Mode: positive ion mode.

{"id": 1, "precursor_mz": 231.1121, "peakList": [[123.0804,4],[130.0660,5],[143.0730,8],[144.0759,7],[146.0633,5],[154.0644,8,"C11H8N+ (loss of C2H7NO2)"],[156.0884,4],[157.0857,5],[158.0957,100,"C11H12N+ (loss of C2H3NO2)"],[159.0980,11],[167.0720,6],[168.0829,18],[170.0918,6],[188.0463,4],[188.0718,26],[189.0441,3],[196.0797,5],[213.0693,4],[214.0342,5],[214.0862,35,"C13H12NO2+ (loss of NH3)"],[215.0838,4],[231.1134,42,"C13H15N2O2+ precursor"]]}
Result: [M+H]+ of C13H14N2O2, probably Tetrahydroharman-3-carboxylic acid, CC1NC(C(=O)O)Cc2c1[nH]c1ccccc21. Class: Harmala alkaloids. This scan alone may not settle the call. (p = 0.79). RT 1.8 min.
Possible structures for C13H14N2O2 [M+H]+ (probability): 0.79 Tetrahydroharman-3-carboxylic acid, CC1NC(C(=O)O)Cc2c1[nH]c1ccccc21; 0.21 none of these

{"id": 2, "precursor_mz": 231.1122, "peakList": [[93.0546,3],[101.0426,4],[129.0479,4],[130.0653,12,"C9H8N+ indolylmethyl (quinolinium)"],[143.0732,20,"C10H9N+•"],[144.0748,5],[146.0546,4],[147.0627,4],[156.0818,5],[157.0895,6],[158.0587,5,"C10H8NO+ (loss of C3H7NO)"],[158.0949,100,"C11H12N+ (loss of C2H3NO2)"],[159.0973,11],[159.8305,3],[168.0794,13,"C12H10N+ (loss of CH5NO2)"],[171.0757,3],[184.0909,4],[188.0710,21],[189.0746,5],[214.0863,50],[215.0876,4],[231.1114,38,"C13H15N2O2+ precursor"]]}
Result: [M+H]+ of C13H14N2O2, probably Tetrahydroharman-3-carboxylic acid, CC1NC(C(=O)O)Cc2c1[nH]c1ccccc21. Class: Harmala alkaloids. This scan alone may not settle the call. (p = 0.80). RT 1.8 min.
Possible structures for C13H14N2O2 [M+H]+ (probability): 0.80 Tetrahydroharman-3-carboxylic acid, CC1NC(C(=O)O)Cc2c1[nH]c1ccccc21; 0.20 none of these

{"id": 3, "precursor_mz": 231.1127, "peakList": [[95.0856,3],[98.0963,3],[117.0470,6],[130.0659,19],[142.0780,3],[143.0709,11],[144.0773,4],[146.0595,7,"C9H8NO+ (loss of C4H7NO)"],[154.0662,6],[156.0804,4],[157.0838,4],[158.0959,100,"C11H12N+ (loss of C2H3NO2)"],[159.0958,16],[167.0766,5],[167.0933,3],[168.0811,17],[173.0773,5],[185.1052,4],[188.0719,33],[214.0846,40,"C13H12NO2+ (loss of NH3)"],[215.0881,14],[231.1131,37,"C13H15N2O2+ precursor"]]}
Result: [M+H]+ of C13H14N2O2, probably Tetrahydroharman-3-carboxylic acid, CC1NC(C(=O)O)Cc2c1[nH]c1ccccc21. Class: Harmala alkaloids. This scan alone may not settle the call. (p = 0.80). RT 1.9 min.
Possible structures for C13H14N2O2 [M+H]+ (probability): 0.80 Tetrahydroharman-3-carboxylic acid, CC1NC(C(=O)O)Cc2c1[nH]c1ccccc21; 0.20 none of these

{"id": 4, "precursor_mz": 231.1124, "peakList": [[130.0649,6,"C9H8N+ indolylmethyl (quinolinium)"],[131.0687,3],[134.0988,4],[142.0714,3],[143.0724,18,"C10H9N+•"],[144.0773,3],[146.0602,5,"C9H8NO+ (loss of C4H7NO)"],[154.0672,4],[157.0851,4],[158.0959,100,"C11H12N+ (loss of C2H3NO2)"],[159.0972,7],[167.0661,6],[168.0815,12],[169.0849,13],[187.1148,3],[188.0692,26,"C11H10NO2+ (loss of C2H5N)"],[189.0743,7],[193.1277,3],[214.0473,3],[214.0851,41,"C13H12NO2+ (loss of NH3)"],[215.0876,3],[231.1130,52,"C13H15N2O2+ precursor"]]}
Result: [M+H]+ of C13H14N2O2, probably Tetrahydroharman-3-carboxylic acid, CC1NC(C(=O)O)Cc2c1[nH]c1ccccc21. Class: Harmala alkaloids. This scan alone may not settle the call. (p = 0.77). RT 1.9 min.
Possible structures for C13H14N2O2 [M+H]+ (probability): 0.77 Tetrahydroharman-3-carboxylic acid, CC1NC(C(=O)O)Cc2c1[nH]c1ccccc21; 0.23 none of these

{"id": 5, "precursor_mz": 231.1123, "peakList": [[102.0528,3],[105.0281,5],[116.0717,3],[128.0576,3],[129.0699,5,"C10H9+"],[130.0601,8],[143.0732,13,"C10H9N+•"],[146.0598,3],[147.0631,3],[154.0631,7],[156.0819,6],[158.0536,3],[158.0957,100,"C11H12N+ (loss of C2H3NO2)"],[159.0995,9],[166.0574,4],[168.0718,7],[171.0944,3],[188.0743,9],[189.0739,3],[193.1184,3],[214.0833,12],[215.0954,5]]}
Result: Likely formula C13H14N2O2 ([M+H]+, ion C13H15N2O2+). (p = 0.81). RT 1.9 min.
Possible structures for C13H14N2O2 [M+H]+ (probability): 0.24 Tetrahydroharman-3-carboxylic acid, CC1NC(C(=O)O)Cc2c1[nH]c1ccccc21; 0.76 none of these

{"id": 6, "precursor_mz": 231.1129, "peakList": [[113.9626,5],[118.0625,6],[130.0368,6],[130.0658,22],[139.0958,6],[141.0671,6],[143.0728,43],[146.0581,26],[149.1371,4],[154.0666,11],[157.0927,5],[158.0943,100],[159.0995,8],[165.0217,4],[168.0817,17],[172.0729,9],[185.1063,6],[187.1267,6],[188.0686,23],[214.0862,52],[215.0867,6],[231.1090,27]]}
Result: The ion is C13H15N2O2+. This scan alone may not settle the call. RT 1.9 min.

{"id": 7, "precursor_mz": 231.1125, "peakList": [[95.0878,6],[118.0687,8],[130.0710,10],[131.0820,7],[142.0659,6],[143.0712,10],[146.0528,6],[151.0757,9],[154.0621,14],[158.0947,100,"C11H12N+ (loss of C2H3NO2)"],[158.1455,6],[159.0997,9],[160.0995,7],[168.0801,23,"C12H10N+ (loss of CH5NO2)"],[169.0702,7],[171.1061,7],[188.0671,24],[196.0775,6],[207.0279,8],[213.0947,6],[214.0844,45,"C13H12NO2+ (loss of NH3)"],[231.1109,37,"C13H15N2O2+ precursor"]]}
Result: Likely formula C13H14N2O2 ([M+H]+, ion C13H15N2O2+). (p = 0.80). RT 1.9 min.
Possible structures for C13H14N2O2 [M+H]+ (probability): 0.41 Tetrahydroharman-3-carboxylic acid, CC1NC(C(=O)O)Cc2c1[nH]c1ccccc21; 0.59 none of these

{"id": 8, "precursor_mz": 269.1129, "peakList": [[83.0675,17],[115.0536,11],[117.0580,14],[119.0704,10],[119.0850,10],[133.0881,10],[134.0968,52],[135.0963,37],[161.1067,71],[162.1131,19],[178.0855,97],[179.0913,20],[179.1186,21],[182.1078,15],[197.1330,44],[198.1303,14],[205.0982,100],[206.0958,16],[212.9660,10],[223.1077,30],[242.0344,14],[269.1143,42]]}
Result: Best ion formula, uncertain: C12H17N2O5+. This scan alone may not settle the call. RT 1.9 min.

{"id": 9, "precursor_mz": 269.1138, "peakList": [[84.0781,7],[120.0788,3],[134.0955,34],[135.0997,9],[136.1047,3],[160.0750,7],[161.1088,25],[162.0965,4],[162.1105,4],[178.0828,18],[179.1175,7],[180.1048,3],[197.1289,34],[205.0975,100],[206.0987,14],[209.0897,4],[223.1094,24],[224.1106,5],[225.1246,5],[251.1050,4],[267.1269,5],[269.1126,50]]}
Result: Best ion formula, uncertain: C12H17N2O5+. This scan alone may not settle the call. RT 2.0 min.

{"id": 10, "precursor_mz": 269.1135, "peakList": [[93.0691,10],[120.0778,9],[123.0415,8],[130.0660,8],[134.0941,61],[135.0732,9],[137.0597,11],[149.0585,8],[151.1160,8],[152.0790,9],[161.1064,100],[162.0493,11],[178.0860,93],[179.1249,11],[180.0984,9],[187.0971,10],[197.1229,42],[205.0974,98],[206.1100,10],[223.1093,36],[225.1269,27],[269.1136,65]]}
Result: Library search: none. No confident formula. Precursor loses CH2O2 + H2O to 205.0974. Low-mass fragments fit 161.1064 C10H13N2+, 93.0691 C7H9+. RT 2.0 min.

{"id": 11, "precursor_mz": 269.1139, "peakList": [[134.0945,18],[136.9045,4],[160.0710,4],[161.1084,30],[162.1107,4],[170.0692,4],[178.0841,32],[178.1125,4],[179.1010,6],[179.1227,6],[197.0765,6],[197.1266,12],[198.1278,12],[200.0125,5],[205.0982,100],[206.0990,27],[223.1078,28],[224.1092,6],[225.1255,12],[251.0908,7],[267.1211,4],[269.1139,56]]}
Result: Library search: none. No confident formula. Precursor loses CH2O2 to 223.1078, CH2O2 + H2O to 205.0982. RT 2.0 min.

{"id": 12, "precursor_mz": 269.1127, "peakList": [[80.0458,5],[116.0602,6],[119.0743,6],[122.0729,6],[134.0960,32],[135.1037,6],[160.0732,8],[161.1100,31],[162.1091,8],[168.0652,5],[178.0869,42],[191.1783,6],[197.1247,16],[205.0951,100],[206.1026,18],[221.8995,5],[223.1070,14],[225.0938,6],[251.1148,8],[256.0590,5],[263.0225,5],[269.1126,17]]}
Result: Best ion formula, uncertain: C12H17N2O5+. This scan alone may not settle the call. RT 2.0 min.

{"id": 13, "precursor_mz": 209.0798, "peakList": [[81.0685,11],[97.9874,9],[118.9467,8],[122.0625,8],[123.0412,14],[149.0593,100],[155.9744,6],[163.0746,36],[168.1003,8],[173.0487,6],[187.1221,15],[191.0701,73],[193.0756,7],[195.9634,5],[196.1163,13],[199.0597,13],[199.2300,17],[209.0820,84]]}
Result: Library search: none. No confident formula. Precursor loses CH2O2 to 163.0746, C2H4O2 to 149.0593. RT 2.0 min.

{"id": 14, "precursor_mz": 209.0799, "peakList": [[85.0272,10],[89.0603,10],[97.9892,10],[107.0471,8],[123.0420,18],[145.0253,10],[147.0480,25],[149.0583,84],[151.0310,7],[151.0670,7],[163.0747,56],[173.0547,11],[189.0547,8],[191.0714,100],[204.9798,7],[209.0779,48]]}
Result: The ion is C11H13O4+. This scan alone may not settle the call. RT 2.0 min.

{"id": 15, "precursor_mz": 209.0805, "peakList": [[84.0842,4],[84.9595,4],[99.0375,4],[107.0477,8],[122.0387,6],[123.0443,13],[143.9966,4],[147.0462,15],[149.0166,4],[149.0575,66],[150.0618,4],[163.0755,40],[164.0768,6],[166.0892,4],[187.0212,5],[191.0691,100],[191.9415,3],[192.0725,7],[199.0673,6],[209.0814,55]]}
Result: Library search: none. No confident formula. Precursor loses H2O to 191.0691, CH2O2 to 163.0755. RT 2.1 min.

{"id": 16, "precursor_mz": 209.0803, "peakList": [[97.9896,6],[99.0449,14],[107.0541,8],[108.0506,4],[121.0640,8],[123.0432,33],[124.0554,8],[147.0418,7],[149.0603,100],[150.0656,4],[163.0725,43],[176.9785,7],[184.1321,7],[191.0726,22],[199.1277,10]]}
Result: The ion is C11H13O4+. This scan alone may not settle the call. RT 2.1 min.

{"id": 17, "precursor_mz": 209.0817, "peakList": [[112.1163,10],[114.9714,13],[121.0617,10],[123.0445,38],[141.9817,8],[147.0402,32],[149.0583,100,"C9H9O2+ (loss of C2H4O2)"],[150.0658,10],[163.0755,68,"C10H11O2+ (loss of CH2O2)"],[164.0683,8],[191.0653,27],[192.0612,8],[204.0275,11],[209.0824,33]]}
Result: Likely formula C11H12O4 ([M+H]+, ion C11H13O4+). This scan alone may not settle the call. (p = 0.83). RT 2.1 min.

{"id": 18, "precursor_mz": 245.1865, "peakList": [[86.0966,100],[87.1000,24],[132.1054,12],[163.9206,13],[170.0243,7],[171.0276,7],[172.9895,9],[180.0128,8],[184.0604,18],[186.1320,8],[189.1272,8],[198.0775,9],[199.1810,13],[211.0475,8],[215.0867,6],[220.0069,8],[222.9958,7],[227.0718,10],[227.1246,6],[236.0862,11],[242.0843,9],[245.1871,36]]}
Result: Best ion formula, uncertain: C12H25N2O3+. RT 2.2 min.

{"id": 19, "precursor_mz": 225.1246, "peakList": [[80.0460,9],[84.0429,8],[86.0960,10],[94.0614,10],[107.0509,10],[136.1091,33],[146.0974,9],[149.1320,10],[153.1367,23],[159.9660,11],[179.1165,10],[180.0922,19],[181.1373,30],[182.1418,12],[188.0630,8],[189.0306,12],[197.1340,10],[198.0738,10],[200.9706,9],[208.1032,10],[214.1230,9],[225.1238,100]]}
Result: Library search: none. No confident formula. Low-mass fragments fit 149.1320 C11H17+, 86.0960 C5H12N+. RT 2.2 min.

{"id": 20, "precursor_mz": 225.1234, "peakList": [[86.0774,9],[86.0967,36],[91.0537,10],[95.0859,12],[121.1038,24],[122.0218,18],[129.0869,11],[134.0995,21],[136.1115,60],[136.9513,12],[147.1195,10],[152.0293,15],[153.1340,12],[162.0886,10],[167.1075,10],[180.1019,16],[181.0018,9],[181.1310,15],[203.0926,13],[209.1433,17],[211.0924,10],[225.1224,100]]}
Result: Best ion formula, uncertain: C11H17N2O3+. RT 2.2 min.

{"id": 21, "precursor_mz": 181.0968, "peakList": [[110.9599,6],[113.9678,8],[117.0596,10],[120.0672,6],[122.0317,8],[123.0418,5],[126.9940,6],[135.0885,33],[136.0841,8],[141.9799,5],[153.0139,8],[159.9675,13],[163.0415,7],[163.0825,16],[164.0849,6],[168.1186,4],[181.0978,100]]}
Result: The ion is C9H13N2O2+. This scan alone may not settle the call. RT 2.2 min.

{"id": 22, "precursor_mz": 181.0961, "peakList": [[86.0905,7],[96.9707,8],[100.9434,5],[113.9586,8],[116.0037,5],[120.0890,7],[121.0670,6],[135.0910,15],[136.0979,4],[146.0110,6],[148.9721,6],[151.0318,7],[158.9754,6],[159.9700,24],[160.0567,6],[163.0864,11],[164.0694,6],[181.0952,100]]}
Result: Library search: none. No confident formula. Precursor loses NH3 to 164.0694, CH2O2 to 135.0910. Low-mass fragments fit 135.0910 C8H11N2+. RT 2.3 min.

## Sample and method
Organism: Homo sapiens
Mass spectrometer: maXis
Material: feces
Clinical group: healthy
Extract: methanol-water (1:1)
Method: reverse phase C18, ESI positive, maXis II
Title: twin study
